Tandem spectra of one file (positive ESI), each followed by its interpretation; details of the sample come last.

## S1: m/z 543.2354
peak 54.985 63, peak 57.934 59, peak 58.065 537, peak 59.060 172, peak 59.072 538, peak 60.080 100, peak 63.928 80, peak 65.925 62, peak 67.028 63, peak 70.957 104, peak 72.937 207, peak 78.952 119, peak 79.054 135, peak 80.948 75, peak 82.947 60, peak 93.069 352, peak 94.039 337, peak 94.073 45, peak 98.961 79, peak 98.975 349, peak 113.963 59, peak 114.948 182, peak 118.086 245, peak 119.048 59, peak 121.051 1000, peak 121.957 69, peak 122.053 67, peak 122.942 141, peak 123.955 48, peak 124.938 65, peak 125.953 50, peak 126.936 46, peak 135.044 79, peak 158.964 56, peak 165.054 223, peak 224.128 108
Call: By mass alone: 121.051 C5H5N4+, 59.060 C2H7N2+. Elutes at 1440 s.

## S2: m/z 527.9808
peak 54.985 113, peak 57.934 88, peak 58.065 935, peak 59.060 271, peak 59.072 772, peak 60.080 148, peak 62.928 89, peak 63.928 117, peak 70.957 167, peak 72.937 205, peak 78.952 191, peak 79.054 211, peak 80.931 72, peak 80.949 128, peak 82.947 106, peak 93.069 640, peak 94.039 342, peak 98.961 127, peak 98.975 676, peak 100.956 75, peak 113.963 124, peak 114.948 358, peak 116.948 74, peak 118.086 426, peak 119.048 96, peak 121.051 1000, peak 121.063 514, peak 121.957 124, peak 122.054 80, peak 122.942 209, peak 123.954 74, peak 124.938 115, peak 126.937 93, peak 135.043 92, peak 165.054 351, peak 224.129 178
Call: By mass alone: 121.051 C5H5N4+, 118.086 C5H12NO2+, 59.060 C2H7N2+. Elutes at 1433 s.

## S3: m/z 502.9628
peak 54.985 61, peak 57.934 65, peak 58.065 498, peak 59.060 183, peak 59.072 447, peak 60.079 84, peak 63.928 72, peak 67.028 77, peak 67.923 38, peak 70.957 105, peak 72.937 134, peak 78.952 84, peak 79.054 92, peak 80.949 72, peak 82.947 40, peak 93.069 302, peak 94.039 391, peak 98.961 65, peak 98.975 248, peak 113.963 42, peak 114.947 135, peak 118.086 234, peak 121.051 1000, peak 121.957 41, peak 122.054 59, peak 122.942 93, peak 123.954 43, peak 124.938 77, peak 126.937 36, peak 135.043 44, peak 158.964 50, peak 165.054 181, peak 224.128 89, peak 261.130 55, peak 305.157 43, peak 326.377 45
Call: By mass alone: 121.051 C5H5N4+, 118.086 C5H12NO2+, 79.054 C6H7+, 59.060 C2H7N2+. Elutes at 1438 s.

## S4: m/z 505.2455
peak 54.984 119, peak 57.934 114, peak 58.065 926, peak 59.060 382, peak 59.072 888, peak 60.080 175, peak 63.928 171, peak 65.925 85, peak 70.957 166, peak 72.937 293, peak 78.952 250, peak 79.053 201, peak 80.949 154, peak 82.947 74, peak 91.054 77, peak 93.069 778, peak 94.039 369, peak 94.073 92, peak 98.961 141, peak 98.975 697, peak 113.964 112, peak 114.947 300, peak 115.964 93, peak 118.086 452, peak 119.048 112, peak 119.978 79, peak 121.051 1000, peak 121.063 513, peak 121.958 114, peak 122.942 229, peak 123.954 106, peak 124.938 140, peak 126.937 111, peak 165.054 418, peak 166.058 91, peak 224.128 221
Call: By mass alone: 121.051 C5H5N4+, 118.086 C5H12NO2+, 91.054 C7H7+, 59.060 C2H7N2+. Elutes at 1434 s.

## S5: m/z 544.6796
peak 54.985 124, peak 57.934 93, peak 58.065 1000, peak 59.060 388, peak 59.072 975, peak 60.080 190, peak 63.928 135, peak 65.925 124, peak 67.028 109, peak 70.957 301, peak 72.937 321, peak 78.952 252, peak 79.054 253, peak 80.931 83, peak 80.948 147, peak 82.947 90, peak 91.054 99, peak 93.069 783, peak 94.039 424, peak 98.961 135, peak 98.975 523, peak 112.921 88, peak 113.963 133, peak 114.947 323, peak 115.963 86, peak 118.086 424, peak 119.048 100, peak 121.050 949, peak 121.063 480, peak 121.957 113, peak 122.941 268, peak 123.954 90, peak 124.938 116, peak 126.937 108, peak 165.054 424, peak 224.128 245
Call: By mass alone: 118.086 C5H12NO2+, 91.054 C7H7+, 59.060 C2H7N2+. Elutes at 1431 s.

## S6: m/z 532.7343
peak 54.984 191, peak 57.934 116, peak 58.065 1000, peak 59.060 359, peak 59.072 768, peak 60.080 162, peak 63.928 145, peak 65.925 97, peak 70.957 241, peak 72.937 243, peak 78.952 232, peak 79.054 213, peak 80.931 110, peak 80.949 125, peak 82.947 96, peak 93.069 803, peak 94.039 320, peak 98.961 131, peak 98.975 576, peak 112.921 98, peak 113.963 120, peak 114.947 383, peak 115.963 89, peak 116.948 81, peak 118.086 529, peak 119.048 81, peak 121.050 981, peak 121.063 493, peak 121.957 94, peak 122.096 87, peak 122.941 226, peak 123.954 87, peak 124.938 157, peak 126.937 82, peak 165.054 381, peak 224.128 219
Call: By mass alone: 118.086 C5H12NO2+. Elutes at 1432 s.

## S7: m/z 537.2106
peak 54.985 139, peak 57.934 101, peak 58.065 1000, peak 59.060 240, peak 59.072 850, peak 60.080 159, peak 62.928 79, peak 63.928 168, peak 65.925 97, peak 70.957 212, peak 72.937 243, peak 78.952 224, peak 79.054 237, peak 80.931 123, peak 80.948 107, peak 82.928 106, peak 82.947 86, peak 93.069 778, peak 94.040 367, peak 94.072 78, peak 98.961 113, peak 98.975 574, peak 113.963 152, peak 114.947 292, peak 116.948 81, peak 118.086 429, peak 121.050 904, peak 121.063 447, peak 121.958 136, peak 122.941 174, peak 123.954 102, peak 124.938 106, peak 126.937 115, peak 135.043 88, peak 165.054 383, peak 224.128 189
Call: By mass alone: 118.086 C5H12NO2+, 94.040 C4H4N3+. Elutes at 1429 s.

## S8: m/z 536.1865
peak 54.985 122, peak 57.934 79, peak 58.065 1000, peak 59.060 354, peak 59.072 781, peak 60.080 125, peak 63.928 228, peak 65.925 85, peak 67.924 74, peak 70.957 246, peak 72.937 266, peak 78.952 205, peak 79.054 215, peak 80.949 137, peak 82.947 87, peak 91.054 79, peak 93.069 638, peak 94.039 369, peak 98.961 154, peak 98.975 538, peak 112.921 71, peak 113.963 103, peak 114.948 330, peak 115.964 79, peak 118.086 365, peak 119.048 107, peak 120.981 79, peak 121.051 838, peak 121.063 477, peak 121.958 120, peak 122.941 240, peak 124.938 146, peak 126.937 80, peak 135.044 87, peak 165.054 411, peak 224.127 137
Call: By mass alone: 121.051 C5H5N4+, 91.054 C7H7+. Elutes at 1430 s.

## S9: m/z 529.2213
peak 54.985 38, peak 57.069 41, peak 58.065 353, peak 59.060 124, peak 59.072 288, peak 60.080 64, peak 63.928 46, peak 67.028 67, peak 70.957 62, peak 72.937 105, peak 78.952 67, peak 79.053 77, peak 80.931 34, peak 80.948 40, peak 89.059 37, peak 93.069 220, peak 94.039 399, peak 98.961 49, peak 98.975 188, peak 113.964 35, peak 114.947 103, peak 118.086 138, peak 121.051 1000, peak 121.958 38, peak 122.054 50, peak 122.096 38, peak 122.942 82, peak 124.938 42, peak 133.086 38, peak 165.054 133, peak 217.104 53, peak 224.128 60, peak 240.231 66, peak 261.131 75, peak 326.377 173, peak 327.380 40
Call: By mass alone: 121.051 C5H5N4+, 118.086 C5H12NO2+, 59.060 C2H7N2+. Elutes at 1437 s.

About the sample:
Study organism: Water
Study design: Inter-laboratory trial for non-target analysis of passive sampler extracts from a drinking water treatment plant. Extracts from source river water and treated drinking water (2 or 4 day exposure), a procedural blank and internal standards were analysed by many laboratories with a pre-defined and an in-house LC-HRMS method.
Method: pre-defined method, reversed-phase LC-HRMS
Material: river water passive sampler extract
Repository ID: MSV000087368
